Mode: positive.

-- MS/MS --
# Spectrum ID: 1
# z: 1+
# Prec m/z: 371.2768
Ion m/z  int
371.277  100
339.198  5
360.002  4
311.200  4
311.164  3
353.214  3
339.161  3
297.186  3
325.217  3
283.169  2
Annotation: Ion formula C19H40NaO5+; adduct and structure open. This ion alone may not settle the call. Observed at 10.0 min.

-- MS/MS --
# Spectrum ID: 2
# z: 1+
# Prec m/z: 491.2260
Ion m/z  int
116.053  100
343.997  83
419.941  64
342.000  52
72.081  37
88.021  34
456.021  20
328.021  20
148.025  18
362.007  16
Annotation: Tentative composition C26H35O9+. A better scan would help confirm this. Observed at 7.9 min.

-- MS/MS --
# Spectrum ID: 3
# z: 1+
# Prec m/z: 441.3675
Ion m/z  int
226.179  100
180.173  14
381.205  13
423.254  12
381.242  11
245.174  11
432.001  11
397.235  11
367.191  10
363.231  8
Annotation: Tentative formulas, best first: C25H49N2O4+, score 0.43. Observed at 9.4 min.

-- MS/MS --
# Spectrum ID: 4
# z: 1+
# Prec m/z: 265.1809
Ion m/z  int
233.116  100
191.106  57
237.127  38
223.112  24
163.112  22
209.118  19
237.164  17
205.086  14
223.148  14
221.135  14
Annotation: Mass differences fit C4H8 to 209.118. Fragments with one fitting formula: 163.112 C11H15O+. Observed at 9.7 min.

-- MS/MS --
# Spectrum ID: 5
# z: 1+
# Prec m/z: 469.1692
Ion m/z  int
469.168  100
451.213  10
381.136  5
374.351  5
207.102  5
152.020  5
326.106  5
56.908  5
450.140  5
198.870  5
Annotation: Tentative composition C22H29O11+. This ion alone may not settle the call. Observed at 4.6 min.

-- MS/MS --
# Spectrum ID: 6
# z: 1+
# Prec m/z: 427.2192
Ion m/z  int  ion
427.218  100  C22H32N2NaO5+ (precursor)
367.198  64  C20H28N2NaO3+ (C2H4O2 lost)
283.141  12  C15H20N2NaO2+
365.192  10
366.196  9
282.139  6
281.135  6  C13H22NaO5+
371.157  5  C18H24N2NaO5+ (C4H8 lost)
311.136  4  C16H20N2NaO3+
329.146  3  C16H22N2NaO4+ (C6H10O lost)
Annotation: Tentative composition C22H32N2NaO5+. Observed at 10.2 min.

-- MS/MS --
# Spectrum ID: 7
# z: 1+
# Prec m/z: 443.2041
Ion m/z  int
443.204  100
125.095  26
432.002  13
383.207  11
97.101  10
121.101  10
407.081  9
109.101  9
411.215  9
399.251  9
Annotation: Fragments with one fitting formula: 125.095 C8H13O+, 121.101 C9H13+, 109.101 C8H13+, 97.101 C7H13+. Observed at 9.8 min.

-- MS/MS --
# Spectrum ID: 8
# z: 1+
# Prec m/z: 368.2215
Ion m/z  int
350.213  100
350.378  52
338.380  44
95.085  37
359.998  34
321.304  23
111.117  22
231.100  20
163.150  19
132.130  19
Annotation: Tentative composition C23H30NO3+. A better scan would help confirm this. Observed at 10.1 min.

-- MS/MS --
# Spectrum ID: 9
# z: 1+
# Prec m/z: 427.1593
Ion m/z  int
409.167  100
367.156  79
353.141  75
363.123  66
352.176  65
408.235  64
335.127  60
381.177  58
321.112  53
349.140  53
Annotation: Tentative composition C20H27O10+. This ion alone may not settle the call. Observed at 4.6 min.

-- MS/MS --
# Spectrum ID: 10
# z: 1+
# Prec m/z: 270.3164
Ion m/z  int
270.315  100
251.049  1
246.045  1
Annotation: Tentative composition C18H40N+. A better scan would help confirm this. Observed at 8.6 min.

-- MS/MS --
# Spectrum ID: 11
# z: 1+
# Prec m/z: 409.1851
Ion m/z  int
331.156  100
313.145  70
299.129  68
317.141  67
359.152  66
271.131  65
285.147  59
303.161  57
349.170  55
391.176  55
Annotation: Ion formula C21H29O8+; adduct and structure open. This ion alone may not settle the call. Observed at 6.8 min.

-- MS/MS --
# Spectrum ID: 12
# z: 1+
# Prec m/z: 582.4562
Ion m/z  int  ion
283.262  100  C18H35O2+
89.059  10  C4H9O2+
196.995  10
71.085  6  C5H11+
133.085  5  C6H13O3+
149.096  5  C10H13O+
87.044  5  C4H7O2+
85.101  4  C6H13+
197.999  4
101.060  3
Annotation: Tentatively CCCCCCCCCCCCCCCC(=O)OCCOCCOCCOCCOCCOCCOCCO or a related isomer (C30H60O9, [M+NH4]+). Observed at 11.0 min.
Possible structures for C30H60O9 [M+NH4]+ (probability): CCCCCCCCCCCCCCCC(=O)OCCOCCOCCOCCOCCOCCOCCO 0.67 | not listed 0.33

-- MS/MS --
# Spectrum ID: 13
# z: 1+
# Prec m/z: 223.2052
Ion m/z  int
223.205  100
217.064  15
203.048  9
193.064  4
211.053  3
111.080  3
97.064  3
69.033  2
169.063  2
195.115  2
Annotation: Tentative composition C15H27O+. Observed at 10.4 min.

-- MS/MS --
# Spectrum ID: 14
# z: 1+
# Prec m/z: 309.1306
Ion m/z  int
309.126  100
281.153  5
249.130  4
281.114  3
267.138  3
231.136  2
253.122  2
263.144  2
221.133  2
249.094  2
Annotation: Likely calcium adduct ion: CaC14H25N2OS+. Observed at 7.7 min.

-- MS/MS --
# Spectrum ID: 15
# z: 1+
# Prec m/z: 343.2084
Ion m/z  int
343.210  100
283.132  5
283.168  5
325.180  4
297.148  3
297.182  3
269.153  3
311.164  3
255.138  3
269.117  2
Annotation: Likely calcium adduct ion: CaC16H35N2OS+. Observed at 7.8 min.

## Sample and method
Source given for the study: environmental samples
Mass spectrometer: Q Exactive
Setting: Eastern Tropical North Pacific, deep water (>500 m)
Material: deep seawater dissolved organic matter
Dataset: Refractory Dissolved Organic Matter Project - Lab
